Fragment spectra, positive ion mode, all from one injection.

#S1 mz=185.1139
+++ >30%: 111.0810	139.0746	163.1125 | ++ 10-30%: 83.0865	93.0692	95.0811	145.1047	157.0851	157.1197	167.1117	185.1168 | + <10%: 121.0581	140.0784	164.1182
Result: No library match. No formula scored well. Neutral losses: CO to 157.1197, C2H4 to 157.0851, C2H6O to 139.0746. Elutes at 4.0 min.

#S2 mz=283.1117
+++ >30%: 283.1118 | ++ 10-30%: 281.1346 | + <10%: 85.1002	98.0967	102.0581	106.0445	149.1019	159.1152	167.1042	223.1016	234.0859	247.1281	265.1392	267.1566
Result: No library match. No formula scored well. By mass alone: 98.0967 C6H12N+, 85.1002 C6H13+. Elutes at 2.5 min.

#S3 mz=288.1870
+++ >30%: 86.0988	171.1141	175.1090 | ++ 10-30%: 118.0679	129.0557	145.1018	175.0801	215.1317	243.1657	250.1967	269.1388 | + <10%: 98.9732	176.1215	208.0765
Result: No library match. No formula scored well. Elutes at 2.3 min.

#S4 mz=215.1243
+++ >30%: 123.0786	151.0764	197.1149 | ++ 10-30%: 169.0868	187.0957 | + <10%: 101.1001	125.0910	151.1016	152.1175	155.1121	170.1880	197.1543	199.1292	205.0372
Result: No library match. No formula scored well. Neutral losses: H2O to 197.1149, C2H4 to 187.0957. Elutes at 3.9 min.

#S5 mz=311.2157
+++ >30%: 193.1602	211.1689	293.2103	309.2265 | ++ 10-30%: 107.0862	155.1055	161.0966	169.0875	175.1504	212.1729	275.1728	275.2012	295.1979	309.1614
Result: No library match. No formula scored well. By mass alone: 107.0862 C8H11+. Elutes at 3.9 min.

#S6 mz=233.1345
+++ >30%: 151.0745 [C9H11O2+ loss of C2H10O3]	197.1167 [C11H17O3+ loss of 2 H2O]	215.1258 | ++ 10-30%: 123.0791 [C8H11O+]	187.0959 [C9H15O4+ loss of C2H6O] | + <10%: 95.0876	105.0691 [C8H9+]	169.0834	173.0494	175.0683	191.0768	198.1162	216.1318	233.1377 [precursor]
Result: C11H21O5+; most likely C11H20O5 as [M+H]+. No structure assigned. Elutes at 3.2 min.

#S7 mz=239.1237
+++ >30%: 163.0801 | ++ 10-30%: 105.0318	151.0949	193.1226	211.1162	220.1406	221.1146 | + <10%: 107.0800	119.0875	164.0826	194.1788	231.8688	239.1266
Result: Best ion formula, uncertain: C11H20NaO4+. This ion alone may not settle the call. Some main peaks are unassigned, so the spectrum may be mixed. Elutes at 4.2 min.

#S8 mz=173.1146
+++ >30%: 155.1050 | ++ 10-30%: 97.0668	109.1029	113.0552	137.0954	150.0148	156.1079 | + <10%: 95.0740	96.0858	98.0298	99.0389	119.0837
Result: Best ion formula, uncertain: C9H17O3+. This scan alone may not settle the call. Elutes at 3.9 min.

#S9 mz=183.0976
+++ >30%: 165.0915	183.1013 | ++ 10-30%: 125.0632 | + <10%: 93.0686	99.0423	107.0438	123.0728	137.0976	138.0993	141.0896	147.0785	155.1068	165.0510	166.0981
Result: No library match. No formula scored well. Neutral losses: 2 H2O to 147.0785, C2H2O to 141.0896. Elutes at 2.2 min.

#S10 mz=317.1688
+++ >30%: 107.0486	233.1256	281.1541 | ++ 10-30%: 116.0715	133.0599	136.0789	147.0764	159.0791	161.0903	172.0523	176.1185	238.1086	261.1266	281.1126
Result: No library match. No formula scored well. By mass alone: 116.0715 C5H10NO2+. Elutes at 3.3 min.

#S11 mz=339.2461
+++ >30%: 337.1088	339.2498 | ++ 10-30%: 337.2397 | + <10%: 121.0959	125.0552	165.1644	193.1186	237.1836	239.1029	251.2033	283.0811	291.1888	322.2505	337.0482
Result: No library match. No formula scored well. By mass alone: 165.1644 C12H21+, 121.0959 C4H13N2O2+. Elutes at 5.6 min.

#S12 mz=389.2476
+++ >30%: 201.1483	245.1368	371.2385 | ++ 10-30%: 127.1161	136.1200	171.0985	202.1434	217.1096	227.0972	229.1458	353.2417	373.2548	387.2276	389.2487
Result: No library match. No formula scored well. Neutral losses: H2O to 371.2385. Elutes at 5.5 min.

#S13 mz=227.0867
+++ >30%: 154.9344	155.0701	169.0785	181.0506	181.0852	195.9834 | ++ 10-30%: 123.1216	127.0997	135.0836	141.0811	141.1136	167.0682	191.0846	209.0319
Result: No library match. No formula scored well. Neutral losses: C2H4O2 to 167.0682. Elutes at 2.6 min.

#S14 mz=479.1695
+++ >30%: 185.0812 [C9H13O4+]	209.0825 [C11H13O4+]	227.0916 [C11H15O5+]	281.1020 [C14H17O6+] | ++ 10-30%: 167.0705 [C9H11O3+]	194.0548	197.0796 [C10H13O4+]	228.0945	251.0874	251.1267 [C14H19O4+]	263.0931 [C14H15O5+]	299.1166	311.1159 [C15H19O7+]	317.1224 [C14H21O8+]
Result: Likely Kelampayoside A, COc1cc(OC2OC(COC3OCC(O)(CO)C3O)C(O)C(O)C2O)cc(OC)c1OC or a close isomer (C20H30O13, [M+H]+). Likely class: Organooxygen compounds. Elutes at 2.5 min.
Structure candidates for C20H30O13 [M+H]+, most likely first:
- Kelampayoside A, COc1cc(OC2OC(COC3OCC(O)(CO)C3O)C(O)C(O)C2O)cc(OC)c1OC (0.24)
- COc1cc(OC2OC(COC3OCC(O)C(O)C3O)C(O)C(O)C2O)cc(OC)c1OC (0.03)
- other (0.73)

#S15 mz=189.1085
+++ >30%: 171.1015 [C9H15O3+ loss of H2O]	189.1120 [precursor] | ++ 10-30%: 97.1011 [C7H13+ loss of C2H4O4]	125.0947 [C8H13O+ loss of CH2O2 + H2O] | + <10%: 83.0860	107.0845 [C8H11+ loss of CH6O4]	125.8693	135.0812	144.1124	153.0870	162.0948	172.0981	175.0420	175.1121
Result: C9H17O4+; most likely C9H16O4 as [M+H]+. No structure assigned. Elutes at 3.3 min.
Structure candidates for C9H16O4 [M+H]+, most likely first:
- Azelaic acid, O=C(O)CCCCCCCC(=O)O (0.23)
- other (0.77)

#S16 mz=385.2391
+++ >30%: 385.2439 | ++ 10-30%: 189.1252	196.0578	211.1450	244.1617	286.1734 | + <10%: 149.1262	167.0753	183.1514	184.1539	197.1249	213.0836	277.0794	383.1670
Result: Best ion formula, uncertain: C18H33N4O5+. This scan alone may not settle the call. Elutes at 2.4 min.

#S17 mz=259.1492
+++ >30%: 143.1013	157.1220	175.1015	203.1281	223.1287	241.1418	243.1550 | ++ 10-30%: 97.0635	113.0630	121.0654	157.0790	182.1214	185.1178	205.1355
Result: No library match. No formula scored well. Neutral losses: H2O to 241.1418, 2 H2O to 223.1287. Elutes at 3.8 min.

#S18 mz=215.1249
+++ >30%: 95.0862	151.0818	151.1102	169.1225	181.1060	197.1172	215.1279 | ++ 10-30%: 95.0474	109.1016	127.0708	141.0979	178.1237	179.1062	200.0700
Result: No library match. No formula scored well. Neutral losses: H2O to 197.1172, 2 H2O to 179.1062, CH2O2 to 169.1225, CH2O2 + H2O to 151.1102. Elutes at 3.9 min.

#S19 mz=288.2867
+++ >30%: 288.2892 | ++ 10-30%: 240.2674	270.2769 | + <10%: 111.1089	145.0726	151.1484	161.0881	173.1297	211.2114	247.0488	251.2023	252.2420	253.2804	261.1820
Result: Best ion formula, uncertain: C17H38NO2+. Elutes at 5.4 min.

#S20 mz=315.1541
+++ >30%: 107.0486 [C7H7O+]	133.0647 [C9H9O+]	177.0878	297.1461 | ++ 10-30%: 108.0503	178.0914	191.1018 | + <10%: 84.0483	149.0619	165.0910 [C10H13O2+]	217.1300	227.1176	277.1818	295.1803
Result: Best ion formula, uncertain: C19H23O4+. Elutes at 3.4 min.

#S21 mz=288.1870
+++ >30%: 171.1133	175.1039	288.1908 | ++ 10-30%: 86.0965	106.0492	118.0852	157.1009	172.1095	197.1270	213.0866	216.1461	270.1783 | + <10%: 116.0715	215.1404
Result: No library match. No formula scored well. Neutral losses: H2O to 270.1783, C3H9NO2 to 197.1270. By mass alone: 118.0852 C5H12NO2+, 106.0492 C3H8NO3+, 86.0965 C5H12N+. Often a marker: 86.0965 (leucine or isoleucine immonium); isomers are possible. Elutes at 2.4 min.

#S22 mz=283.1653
+++ >30%: 107.0494 [C7H7O+]	283.1677 [precursor] | ++ 10-30%: 189.1295 [C13H17O+ loss of C6H6O] | + <10%: 95.0481 [C6H7O+]	127.1141	154.0685	163.0733	177.0890	185.0938	236.1094	240.1526	265.1041	265.1806	273.1424
Result: Composition C19H23O2+; not identified further. This scan alone may not settle the call. Elutes at 3.8 min.

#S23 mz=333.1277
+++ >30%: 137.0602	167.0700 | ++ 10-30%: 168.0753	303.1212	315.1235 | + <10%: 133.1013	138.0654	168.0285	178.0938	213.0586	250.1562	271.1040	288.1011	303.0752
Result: Possibly a dimer of the ion at 167.0700. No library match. No formula scored well. Neutral losses: CH2O to 303.1212. Elutes at 3.6 min.

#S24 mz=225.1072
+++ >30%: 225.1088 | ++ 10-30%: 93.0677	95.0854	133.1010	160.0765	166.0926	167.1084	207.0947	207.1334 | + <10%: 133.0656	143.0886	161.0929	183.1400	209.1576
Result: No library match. No formula scored well. Neutral losses: CH2O2 + H2O to 161.0929, C5H8O4 to 93.0677. Elutes at 3.7 min.

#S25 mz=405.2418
+++ >30%: 217.1431 [C11H21O4+]	245.1364 [C12H21O5+]	387.2362 [C20H35O7+ loss of H2O] | ++ 10-30%: 125.0956 [C8H13O+]	171.1030 [C9H15O3+]	189.1127 [C9H17O4+]	227.1237	246.1438	369.2225	388.2335 | + <10%: 97.1047	313.1982	389.2258	389.2485
Result: Best ion formula, uncertain: C20H37O8+. Elutes at 4.3 min.

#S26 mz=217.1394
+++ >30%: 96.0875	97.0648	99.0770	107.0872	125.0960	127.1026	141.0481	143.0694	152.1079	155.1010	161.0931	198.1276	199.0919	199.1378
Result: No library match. No formula scored well. Elutes at 2.8 min.

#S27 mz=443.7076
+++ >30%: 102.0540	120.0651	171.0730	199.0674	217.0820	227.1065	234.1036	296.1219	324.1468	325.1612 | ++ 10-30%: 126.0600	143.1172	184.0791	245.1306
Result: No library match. No formula scored well. By mass alone: 120.0651 C4H10NO3+, 102.0540 C4H8NO2+. Elutes at 2.6 min.

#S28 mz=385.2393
+++ >30%: 215.1398 [C10H19N2O3+] | ++ 10-30%: 272.1609 [C12H22N3O4+] | + <10%: 143.1194	155.0834 [C7H11N2O2+]	216.1419	217.1446	227.1117	254.1505	268.1682	286.1780	288.1062	339.2463	367.2329 [C18H31N4O4+ loss of H2O]	383.1569
Result: C18H33N4O5+; most likely C18H32N4O5 as [M+H]+. No structure assigned. Elutes at 2.5 min.
Structure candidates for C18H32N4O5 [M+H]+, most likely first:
- CCC(C)C(N)C(=O)NCC(=O)N1CCCC1C(=O)NC(C(=O)O)C(C)C (in silico) (0.07)
- CC(C)CC(N)C(=O)NCC(=O)N1CCCC1C(=O)NC(C(=O)O)C(C)C (in silico) (0.06)
- other (0.87)

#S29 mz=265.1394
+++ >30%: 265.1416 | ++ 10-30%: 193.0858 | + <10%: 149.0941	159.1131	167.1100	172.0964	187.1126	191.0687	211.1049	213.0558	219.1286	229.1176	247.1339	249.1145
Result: Best ion formula, uncertain: C15H21O4+. Elutes at 2.7 min.

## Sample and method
Source: Mus musculus
Mass spectrometer: maXis
Preparation in this study: Mouse samples and SA113 culture extracts (EtOAc/CHCl3 or MeOH) analysed by LC-MS on a maXis qTOF instrument.
Group: G1
Data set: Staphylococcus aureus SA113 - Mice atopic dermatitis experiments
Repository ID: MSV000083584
